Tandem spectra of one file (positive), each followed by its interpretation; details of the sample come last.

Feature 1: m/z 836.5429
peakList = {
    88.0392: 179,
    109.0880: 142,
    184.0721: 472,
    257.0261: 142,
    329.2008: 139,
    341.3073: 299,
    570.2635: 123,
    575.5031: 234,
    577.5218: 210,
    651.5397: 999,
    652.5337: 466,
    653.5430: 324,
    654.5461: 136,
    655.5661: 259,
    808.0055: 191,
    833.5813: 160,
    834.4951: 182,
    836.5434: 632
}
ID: Tentative composition C46H79NO10P+. Retention 6.1 min.

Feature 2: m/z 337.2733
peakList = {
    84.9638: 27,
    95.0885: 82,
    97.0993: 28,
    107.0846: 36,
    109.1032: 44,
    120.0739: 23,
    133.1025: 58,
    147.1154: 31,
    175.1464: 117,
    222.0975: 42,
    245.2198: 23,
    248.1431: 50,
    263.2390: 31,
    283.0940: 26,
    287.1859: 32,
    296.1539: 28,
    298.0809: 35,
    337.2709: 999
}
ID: The ion is C21H37O3+. Retention 6.1 min.

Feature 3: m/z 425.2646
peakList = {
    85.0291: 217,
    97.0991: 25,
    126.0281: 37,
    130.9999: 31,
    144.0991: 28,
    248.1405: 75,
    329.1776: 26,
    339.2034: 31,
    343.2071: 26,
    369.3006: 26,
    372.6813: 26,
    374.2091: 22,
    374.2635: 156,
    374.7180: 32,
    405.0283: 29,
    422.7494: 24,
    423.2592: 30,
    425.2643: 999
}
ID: Tentative composition C25H38NaO4+. Another ion of the same compound would help confirm this. Retention 6.2 min.

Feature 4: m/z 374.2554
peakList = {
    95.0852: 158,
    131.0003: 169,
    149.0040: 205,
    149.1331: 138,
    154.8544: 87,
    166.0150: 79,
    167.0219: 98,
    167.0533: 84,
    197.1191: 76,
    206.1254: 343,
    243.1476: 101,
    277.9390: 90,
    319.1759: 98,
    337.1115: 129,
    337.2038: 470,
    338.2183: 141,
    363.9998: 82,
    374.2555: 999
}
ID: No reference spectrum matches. No confident formula. Fragments with one fitting formula: 149.1331 C11H17+, 95.0852 C7H11+. Retention 6.2 min.

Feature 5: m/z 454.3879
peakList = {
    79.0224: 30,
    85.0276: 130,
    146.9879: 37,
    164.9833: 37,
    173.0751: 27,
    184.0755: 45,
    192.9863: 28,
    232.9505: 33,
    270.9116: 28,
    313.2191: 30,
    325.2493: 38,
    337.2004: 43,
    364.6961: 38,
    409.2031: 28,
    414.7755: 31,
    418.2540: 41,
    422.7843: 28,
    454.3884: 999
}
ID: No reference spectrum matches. No confident formula. Fragments with one fitting formula: 85.0276 C4H5O2+. Retention 6.2 min.

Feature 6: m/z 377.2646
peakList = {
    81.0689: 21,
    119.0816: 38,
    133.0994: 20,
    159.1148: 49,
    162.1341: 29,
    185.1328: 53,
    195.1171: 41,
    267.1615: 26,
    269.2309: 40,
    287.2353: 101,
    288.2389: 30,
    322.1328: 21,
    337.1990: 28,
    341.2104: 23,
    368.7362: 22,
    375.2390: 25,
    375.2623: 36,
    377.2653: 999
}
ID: The ion is C21H38NaO4+. Another ion of the same compound would help confirm this. Retention 6.2 min.

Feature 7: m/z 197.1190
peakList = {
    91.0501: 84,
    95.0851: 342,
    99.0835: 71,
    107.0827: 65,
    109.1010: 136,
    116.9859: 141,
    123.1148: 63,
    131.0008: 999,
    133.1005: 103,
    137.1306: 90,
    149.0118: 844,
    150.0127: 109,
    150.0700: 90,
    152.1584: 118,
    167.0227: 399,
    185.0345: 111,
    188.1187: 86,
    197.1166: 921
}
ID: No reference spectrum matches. No confident formula. Fragments with one fitting formula: 109.1010 C8H13+. Retention 6.2 min.

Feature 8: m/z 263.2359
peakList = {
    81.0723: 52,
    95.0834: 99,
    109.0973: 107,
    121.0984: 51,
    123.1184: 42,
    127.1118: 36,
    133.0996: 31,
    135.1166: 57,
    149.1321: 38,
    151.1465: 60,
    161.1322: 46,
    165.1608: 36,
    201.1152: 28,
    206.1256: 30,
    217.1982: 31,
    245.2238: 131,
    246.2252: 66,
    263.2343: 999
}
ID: The ion is C18H31O+. May be an in-source fragment. Retention 6.3 min.

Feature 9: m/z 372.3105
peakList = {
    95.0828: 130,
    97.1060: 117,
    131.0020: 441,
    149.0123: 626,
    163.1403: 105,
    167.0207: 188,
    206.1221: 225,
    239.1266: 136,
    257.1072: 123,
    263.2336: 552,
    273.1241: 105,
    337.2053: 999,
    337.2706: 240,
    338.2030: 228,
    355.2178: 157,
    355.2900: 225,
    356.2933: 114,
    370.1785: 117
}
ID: Tentative composition C21H42NO4+. Much of the strong signal is not assigned to this ion. Retention 6.3 min.

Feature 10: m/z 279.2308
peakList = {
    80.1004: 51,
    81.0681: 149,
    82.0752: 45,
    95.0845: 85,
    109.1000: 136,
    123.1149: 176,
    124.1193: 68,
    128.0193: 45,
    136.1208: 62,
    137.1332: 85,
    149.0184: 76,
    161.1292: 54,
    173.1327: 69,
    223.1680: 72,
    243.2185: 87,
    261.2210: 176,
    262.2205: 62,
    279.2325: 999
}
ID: The ion is C18H31O2+. Retention 6.4 min.

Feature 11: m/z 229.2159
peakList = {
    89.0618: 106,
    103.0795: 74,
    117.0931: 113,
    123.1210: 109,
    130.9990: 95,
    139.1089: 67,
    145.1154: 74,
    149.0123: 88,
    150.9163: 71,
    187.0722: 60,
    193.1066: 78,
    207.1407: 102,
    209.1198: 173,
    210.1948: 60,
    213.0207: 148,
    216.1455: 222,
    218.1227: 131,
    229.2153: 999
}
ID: Tentative composition C14H29O2+. A better scan would help confirm this. Retention 6.4 min.

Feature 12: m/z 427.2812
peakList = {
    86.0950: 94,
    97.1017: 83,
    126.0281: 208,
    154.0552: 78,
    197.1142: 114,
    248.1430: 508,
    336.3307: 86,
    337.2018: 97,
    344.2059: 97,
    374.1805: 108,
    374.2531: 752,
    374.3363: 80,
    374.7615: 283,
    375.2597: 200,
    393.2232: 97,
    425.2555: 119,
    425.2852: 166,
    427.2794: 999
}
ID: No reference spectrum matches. No confident formula. Fragments with one fitting formula: 97.1017 C7H13+, 86.0950 C5H12N+. Retention 6.5 min.

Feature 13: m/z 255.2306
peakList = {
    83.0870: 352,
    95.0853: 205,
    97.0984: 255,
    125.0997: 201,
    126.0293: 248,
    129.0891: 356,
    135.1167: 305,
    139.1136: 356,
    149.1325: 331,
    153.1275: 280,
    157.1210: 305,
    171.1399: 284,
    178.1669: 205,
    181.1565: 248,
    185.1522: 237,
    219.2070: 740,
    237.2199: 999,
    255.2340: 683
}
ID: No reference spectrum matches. No confident formula. Losses from the precursor: H2O to 237.2199. Fragments with one fitting formula: 153.1275 C10H17O+, 95.0853 C7H11+. Retention 6.7 min.

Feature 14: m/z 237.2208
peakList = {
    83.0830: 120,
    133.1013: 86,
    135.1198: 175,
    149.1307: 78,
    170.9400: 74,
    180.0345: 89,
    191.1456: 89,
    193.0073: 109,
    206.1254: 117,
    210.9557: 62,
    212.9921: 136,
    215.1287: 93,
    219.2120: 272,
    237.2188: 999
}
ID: Likely formula C16H28O ([M+H]+, ion C16H29O+). Retention 6.7 min.

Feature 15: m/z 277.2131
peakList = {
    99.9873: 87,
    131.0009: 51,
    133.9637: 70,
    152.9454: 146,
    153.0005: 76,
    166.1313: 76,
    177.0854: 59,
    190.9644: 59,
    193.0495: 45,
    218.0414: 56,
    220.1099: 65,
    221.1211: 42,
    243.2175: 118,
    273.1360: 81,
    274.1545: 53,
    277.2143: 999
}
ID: The ion is C16H30NaO2+. Another ion of the same compound would help confirm this. Retention 6.7 min.

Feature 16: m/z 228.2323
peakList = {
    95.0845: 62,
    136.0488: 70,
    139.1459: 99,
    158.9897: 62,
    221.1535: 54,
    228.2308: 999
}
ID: The ion is C14H30NO+. Retention 6.9 min.

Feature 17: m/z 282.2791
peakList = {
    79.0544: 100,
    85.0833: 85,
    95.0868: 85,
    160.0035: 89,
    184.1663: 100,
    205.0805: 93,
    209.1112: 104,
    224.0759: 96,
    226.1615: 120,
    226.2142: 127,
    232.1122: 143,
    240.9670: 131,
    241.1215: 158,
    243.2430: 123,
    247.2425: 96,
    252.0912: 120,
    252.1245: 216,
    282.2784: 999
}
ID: Tentative composition C18H36NO+. Retention 6.9 min.

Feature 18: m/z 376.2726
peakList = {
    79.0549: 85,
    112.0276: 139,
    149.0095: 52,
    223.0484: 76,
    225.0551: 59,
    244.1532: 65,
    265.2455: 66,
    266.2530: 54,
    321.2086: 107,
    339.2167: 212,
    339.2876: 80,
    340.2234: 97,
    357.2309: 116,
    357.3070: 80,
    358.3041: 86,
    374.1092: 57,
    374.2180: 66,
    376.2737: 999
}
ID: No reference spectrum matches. No confident formula. Fragments with one fitting formula: 79.0549 C6H7+. Retention 7.0 min.

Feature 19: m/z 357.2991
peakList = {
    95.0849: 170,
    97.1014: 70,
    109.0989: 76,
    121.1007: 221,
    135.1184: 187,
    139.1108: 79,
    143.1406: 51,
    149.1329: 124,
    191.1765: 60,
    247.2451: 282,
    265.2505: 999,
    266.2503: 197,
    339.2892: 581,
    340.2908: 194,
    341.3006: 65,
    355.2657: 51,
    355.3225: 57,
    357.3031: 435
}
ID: Tentatively the lipid MG 18:1 (C21H40O4, [M+H]+). A better scan would help confirm this. Confidence 0.52. Retention 7.0 min.
Annotated peaks: 95.0849 = C7H11+; 97.1014 = C7H13+; 121.1007 = C9H13+; 139.1108 = C9H15O+; 149.1329 = C11H17+; 265.2505 = C18H33O+; 339.2892 = C21H39O3+

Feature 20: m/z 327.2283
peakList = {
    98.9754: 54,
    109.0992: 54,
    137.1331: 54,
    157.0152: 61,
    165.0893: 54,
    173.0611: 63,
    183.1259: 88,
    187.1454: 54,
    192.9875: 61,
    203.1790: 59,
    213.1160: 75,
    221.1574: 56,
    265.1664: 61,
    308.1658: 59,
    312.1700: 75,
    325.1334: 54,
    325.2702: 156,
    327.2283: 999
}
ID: The ion is C20H32NaO2+. Another ion of the same compound would help confirm this. Retention 7.0 min.

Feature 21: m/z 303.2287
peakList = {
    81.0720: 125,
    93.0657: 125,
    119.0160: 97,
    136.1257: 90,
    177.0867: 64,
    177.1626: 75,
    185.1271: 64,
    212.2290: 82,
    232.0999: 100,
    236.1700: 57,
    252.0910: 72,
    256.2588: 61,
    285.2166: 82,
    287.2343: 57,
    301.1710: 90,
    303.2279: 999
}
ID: The ion is C18H32NaO2+. Another ion of the same compound would help confirm this. Retention 7.1 min.

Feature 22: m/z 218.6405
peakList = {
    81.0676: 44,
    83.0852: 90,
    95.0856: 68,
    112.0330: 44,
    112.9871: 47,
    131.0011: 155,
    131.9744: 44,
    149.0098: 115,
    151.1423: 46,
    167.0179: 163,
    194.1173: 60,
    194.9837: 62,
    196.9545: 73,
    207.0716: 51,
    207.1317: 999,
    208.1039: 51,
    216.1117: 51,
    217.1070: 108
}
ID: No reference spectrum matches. No confident formula. Retention 7.1 min.

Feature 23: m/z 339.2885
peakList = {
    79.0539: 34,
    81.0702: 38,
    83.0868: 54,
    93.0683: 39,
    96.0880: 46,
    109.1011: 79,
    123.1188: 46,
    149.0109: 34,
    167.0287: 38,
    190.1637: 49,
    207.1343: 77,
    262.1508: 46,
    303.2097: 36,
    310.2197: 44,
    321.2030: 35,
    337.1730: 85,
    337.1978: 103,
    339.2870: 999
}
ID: The ion is C21H39O3+. A better scan would help confirm this. Retention 7.2 min.

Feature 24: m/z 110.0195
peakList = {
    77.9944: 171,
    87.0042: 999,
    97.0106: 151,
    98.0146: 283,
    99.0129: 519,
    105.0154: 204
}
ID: Probably not a sample metabolite as such: magnesium adduct ion, MgC2H7O2Na+. A better scan would help confirm this. Confidence 0.74. Retention 7.2 min.

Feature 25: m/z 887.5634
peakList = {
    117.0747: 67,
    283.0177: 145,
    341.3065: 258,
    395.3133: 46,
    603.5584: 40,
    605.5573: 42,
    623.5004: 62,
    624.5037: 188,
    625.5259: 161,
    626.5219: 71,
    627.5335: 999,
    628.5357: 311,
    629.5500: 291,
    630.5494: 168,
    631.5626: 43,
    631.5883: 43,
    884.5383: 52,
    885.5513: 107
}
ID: Likely the lipid PI 38:4 (C47H83O13P, [M+H]+). Confidence 0.77. Retention 7.5 min.
Annotated peaks: 395.3133 = C24H43O4+; 605.5573 = C36H78O4P+; 625.5259 = C38H74O4P+; 627.5335 = C41H71O4+; 629.5500 = C41H73O4+; 631.5626 = C41H75O4+

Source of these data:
Organism: Mus musculus
Instrument: Bruker impact HD (Q-TOF)
Study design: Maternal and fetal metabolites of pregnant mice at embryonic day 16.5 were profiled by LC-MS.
Time: embryonic day 16.5
Title: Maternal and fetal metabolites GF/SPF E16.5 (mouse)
Keywords: Fetomaternal, Germ-Free, Pregnancy, Microbiome
MassIVE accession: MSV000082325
